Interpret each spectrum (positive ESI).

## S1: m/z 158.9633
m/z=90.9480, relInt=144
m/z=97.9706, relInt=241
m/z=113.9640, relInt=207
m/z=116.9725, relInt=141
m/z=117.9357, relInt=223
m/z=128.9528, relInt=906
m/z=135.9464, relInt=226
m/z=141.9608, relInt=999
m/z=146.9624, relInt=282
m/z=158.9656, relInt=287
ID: Likely inorganic or metal-containing ion. Confidence 0.80. Observed at 15.0 min.

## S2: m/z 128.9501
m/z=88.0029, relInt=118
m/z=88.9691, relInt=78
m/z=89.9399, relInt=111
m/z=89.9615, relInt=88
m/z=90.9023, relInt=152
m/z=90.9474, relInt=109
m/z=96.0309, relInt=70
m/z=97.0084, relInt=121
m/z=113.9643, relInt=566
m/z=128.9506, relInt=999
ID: Ion formula probably C2H3Cl2O2+. A better scan would help confirm this. Much of the strong signal is not assigned to this ion. Observed at 15.0 min.

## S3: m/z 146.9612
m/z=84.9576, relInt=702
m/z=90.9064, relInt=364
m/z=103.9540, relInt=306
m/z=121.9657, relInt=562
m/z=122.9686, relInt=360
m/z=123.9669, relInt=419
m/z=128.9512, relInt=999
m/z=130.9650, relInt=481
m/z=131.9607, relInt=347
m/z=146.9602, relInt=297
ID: Likely inorganic or metal-containing ion. Confidence 0.65. Observed at 15.0 min.

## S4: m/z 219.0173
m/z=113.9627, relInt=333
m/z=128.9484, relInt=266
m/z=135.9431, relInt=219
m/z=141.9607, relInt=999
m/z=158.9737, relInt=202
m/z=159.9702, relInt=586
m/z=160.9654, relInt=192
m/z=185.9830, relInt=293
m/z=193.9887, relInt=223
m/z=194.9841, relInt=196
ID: Likely inorganic or metal-containing ion. Confidence 0.65. Observed at 15.0 min.

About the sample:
Sample origin: Homo sapiens
MS platform: maXis 4G
Preparation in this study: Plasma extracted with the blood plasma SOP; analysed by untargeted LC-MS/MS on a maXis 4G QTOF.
Material: blood plasma
Clinical group: healthy
Data set: Nobel twin study blood plasma
